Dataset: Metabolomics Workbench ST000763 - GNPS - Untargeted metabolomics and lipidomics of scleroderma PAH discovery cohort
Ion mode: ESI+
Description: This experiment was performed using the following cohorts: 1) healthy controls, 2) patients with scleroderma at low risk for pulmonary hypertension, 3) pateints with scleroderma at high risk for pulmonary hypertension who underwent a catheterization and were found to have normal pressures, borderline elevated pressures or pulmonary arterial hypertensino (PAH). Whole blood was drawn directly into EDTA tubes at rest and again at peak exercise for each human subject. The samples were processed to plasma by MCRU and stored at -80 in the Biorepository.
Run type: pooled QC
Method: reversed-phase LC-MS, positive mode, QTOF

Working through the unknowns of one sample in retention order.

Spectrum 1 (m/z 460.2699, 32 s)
107.0861 4
119.0861 84 C9H11+
129.0547 2
135.0808 26 C9H11O+
147.0650 2
281.1380 16 C15H21O5+
295.1170 3
397.1987 3
415.2119 95 C24H31O6+ loss of C2H7N
460.2688 100 precursor
Interpretation: Tentative composition C26H38NO6+.

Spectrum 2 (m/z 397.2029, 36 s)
91.0553 3 C7H7+
103.0526 2
117.0712 3
119.0860 66 C9H11+
133.0669 4
171.1104 2
199.1054 2
245.1151 2
277.1048 2
397.1982 100 precursor
Interpretation: Composition C24H29O5+; not identified further. A better scan would help confirm this.

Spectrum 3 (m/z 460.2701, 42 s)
107.0865 4 C8H11+
119.0864 92 C9H11+
133.0654 3
135.0809 28 C9H11O+
281.1388 17 C15H21O5+
295.1179 4
397.2016 3
415.2116 100 C24H31O6+ loss of C2H7N
443.2049 10
460.2686 94 precursor
Interpretation: Tentative composition C26H38NO6+.

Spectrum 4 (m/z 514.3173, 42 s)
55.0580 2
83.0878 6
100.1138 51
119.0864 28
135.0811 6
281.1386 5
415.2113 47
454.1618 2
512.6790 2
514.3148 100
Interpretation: Low-mass fragments fit 135.0811 C9H11O+, 119.0864 C9H11+.

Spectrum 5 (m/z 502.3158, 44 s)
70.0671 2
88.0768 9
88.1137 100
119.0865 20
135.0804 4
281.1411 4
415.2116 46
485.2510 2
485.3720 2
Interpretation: Low-mass fragments fit 119.0865 C9H11+, 88.0768 C4H10NO+.

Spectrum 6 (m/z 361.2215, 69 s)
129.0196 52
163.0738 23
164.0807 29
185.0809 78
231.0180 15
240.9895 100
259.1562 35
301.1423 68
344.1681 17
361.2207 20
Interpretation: Composition C18H33O7+; not identified further. A better scan would help confirm this.

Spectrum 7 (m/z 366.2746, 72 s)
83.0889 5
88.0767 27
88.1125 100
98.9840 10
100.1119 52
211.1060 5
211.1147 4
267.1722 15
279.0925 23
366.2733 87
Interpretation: Low-mass fragments fit 100.1119 C6H14N+, 88.1125 C5H14N+, 88.0767 C4H10NO+. Candidate ion formulas, none certain: C20H36N3O3+ (51% of fragment height).

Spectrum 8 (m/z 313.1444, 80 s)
91.0547 69 C7H7+
149.0215 100
205.0867 32 C12H13O3+
296.1685 3
296.2256 4
313.1459 42 precursor
Interpretation: Composition C19H21O4+; not identified further.

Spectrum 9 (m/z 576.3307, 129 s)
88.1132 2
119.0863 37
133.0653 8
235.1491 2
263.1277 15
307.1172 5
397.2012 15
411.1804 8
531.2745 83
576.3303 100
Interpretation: Mass differences fit C2H7N to 531.2745. Low-mass fragments fit 119.0863 C9H11+. Candidate ion formulas, none certain: C28H51NO9P+ (95% of fragment height); C35H46NO6+ (95% of fragment height).

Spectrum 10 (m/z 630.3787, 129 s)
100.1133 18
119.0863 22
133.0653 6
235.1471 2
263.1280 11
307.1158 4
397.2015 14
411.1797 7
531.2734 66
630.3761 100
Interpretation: Low-mass fragments fit 119.0863 C9H11+. Candidate ion formulas, none certain: C32H57NO9P+ (83% of fragment height); C39H52NO6+ (86% of fragment height).

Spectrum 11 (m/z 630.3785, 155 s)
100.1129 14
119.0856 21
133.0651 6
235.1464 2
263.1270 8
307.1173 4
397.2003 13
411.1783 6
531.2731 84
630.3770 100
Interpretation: Low-mass fragments fit 119.0856 C9H11+, 100.1129 C6H14N+. Candidate ion formulas, none certain: C32H57NO9P+ (97% of fragment height); C39H52NO6+ (93% of fragment height).

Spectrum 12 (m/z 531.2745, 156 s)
119.0859 63 C9H11+
133.0647 13 C9H9O+
135.0806 2
235.1477 3 C18H19+
243.1005 2
263.1279 10 C15H19O4+
307.1172 6 C16H19O6+
397.2009 13 C24H29O5+
411.1804 9 C24H27O6+
531.2736 100 precursor
Interpretation: Tentative composition C33H39O6+. Another ion of the same compound would help confirm this.

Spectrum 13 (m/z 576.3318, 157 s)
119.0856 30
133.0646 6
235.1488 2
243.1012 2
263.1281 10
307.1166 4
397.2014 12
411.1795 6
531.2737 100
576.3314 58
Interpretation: Mass differences fit C2H7N to 531.2737. Low-mass fragments fit 119.0856 C9H11+. Candidate ion formulas, none certain: C35H46NO6+ (100% of fragment height); C28H51NO9P+ (100% of fragment height).

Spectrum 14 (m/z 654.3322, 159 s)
337.0245 4
393.0866 5 C15H23O8P2+
469.1181 3
525.1794 12 C25H35O8P2+
581.2412 31 C29H43O8P2+ loss of C4H11N
635.2701 1
637.3033 100 C33H51O8P2+ loss of NH3
654.3301 12 precursor
Interpretation: Tentatively CC(C)(C)c1ccc(OP2(=O)OCC3(CO2)COP(=O)(Oc2ccc(C(C)(C)C)cc2C(C)(C)C)OC3)c(C(C)(C)C)c1 (C33H50O8P2, [M+NH4]+).
Structure candidates for C33H50O8P2 [M+NH4]+, most likely first: CC(C)(C)c1ccc(OP2(=O)OCC3(CO2)COP(=O)(Oc2ccc(C(C)(C)C)cc2C(C)(C)C)OC3)c(C(C)(C)C)c1, p=0.63; something else, p=0.37

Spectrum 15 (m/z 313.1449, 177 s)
84.0823 1
85.0779 3
91.0551 76 C7H7+
121.0290 2
149.0240 100 C8H5O3+
205.0881 24
239.0679 3
239.0833 3
253.1803 3
313.1442 45 precursor
Interpretation: Likely Benzyl butyl phthalate, CCCCOC(=O)c1ccccc1C(=O)OCc1ccccc1 or a close isomer (C19H20O4, [M+H]+). Likely class: Benzene and substituted derivatives.
Structure candidates for C19H20O4 [M+H]+, most likely first: Benzyl butyl phthalate, CCCCOC(=O)c1ccccc1C(=O)OCc1ccccc1, p=0.45; something else, p=0.55

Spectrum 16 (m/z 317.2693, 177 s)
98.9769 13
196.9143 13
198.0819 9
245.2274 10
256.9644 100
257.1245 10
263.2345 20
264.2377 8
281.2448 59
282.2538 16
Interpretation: Likely formula C18H36O4 ([M+H]+, ion C18H37O4+).

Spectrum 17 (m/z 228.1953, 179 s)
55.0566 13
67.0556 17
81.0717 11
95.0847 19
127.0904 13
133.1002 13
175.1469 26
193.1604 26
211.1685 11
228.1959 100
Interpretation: Composition C13H26NO2+; not identified further. A better scan would help confirm this.

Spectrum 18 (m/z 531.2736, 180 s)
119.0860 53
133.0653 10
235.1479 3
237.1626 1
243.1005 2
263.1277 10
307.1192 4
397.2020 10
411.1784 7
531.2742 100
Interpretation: Low-mass fragments fit 119.0860 C9H11+. Candidate ion formulas, none certain: C33H39O6+ (89% of fragment height).

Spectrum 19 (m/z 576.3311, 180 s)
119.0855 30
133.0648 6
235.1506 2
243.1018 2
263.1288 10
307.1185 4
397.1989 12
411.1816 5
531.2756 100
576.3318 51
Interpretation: Mass differences fit C2H7N to 531.2756. Low-mass fragments fit 119.0855 C9H11+. Candidate ion formulas, none certain: C35H46NO6+ (92% of fragment height).

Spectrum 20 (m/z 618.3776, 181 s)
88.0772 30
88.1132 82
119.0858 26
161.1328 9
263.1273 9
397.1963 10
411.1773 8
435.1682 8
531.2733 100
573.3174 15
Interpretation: Mass differences fit C2H7N to 573.3174. Low-mass fragments fit 161.1328 C12H17+, 119.0858 C9H11+, 88.1132 C5H14N+.

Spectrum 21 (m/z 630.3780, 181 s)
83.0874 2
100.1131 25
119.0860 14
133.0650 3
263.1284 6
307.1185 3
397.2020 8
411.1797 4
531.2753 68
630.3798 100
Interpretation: Low-mass fragments fit 119.0860 C9H11+, 100.1131 C6H14N+. Candidate ion formulas, none certain: C32H57NO9P+ (96% of fragment height); C39H52NO6+ (96% of fragment height).

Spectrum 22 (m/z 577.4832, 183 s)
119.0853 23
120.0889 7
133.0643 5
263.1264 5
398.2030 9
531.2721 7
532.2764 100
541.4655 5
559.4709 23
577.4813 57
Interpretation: Tentative composition C36H65O5+. A better scan would help confirm this.

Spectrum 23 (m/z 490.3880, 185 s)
83.0874 5
100.1124 36 C6H14N+
309.2363 7
310.2511 5
389.2475 3
430.2171 4
430.3752 13
488.7852 2
488.8165 4
490.3888 100 precursor
Interpretation: Likely formula C30H51NO4 ([M+H]+, ion C30H52NO4+). A better scan would help confirm this.

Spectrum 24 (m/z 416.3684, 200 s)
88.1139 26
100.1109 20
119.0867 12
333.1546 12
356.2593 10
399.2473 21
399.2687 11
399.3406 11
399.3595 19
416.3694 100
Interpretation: Mass differences fit NH3 to 399.3406. Low-mass fragments fit 119.0867 C9H11+.

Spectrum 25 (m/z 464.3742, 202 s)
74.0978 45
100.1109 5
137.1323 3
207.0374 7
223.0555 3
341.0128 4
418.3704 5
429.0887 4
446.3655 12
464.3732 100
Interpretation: Tentative composition C28H50NO4+. A better scan would help confirm this.

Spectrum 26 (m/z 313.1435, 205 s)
91.0538 70 C7H7+
121.0265 2
149.0232 100 C8H5O3+
205.0863 28 C12H13O3+
313.1417 30 precursor
Interpretation: Likely Benzyl butyl phthalate, CCCCOC(=O)c1ccccc1C(=O)OCc1ccccc1 or a close isomer (C19H20O4, [M+H]+). Likely class: Benzene and substituted derivatives.
Structure candidates for C19H20O4 [M+H]+, most likely first: Benzyl butyl phthalate, CCCCOC(=O)c1ccccc1C(=O)OCc1ccccc1, p=0.45; something else, p=0.55

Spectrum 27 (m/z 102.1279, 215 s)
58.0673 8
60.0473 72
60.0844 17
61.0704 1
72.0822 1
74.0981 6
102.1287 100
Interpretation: Tentative composition C6H16N+.

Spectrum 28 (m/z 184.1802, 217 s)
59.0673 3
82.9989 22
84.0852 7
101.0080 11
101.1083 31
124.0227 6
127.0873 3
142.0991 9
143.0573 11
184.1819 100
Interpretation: Tentative composition C10H22N3+. Another ion of the same compound would help confirm this.

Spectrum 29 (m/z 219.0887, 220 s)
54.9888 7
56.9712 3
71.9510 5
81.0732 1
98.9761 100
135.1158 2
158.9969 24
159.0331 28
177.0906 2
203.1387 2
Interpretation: Likely metal adduct ion.

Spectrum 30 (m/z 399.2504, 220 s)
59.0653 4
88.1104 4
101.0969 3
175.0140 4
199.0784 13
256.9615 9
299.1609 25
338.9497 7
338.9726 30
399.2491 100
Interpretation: Tentative composition C18H40O7P+.
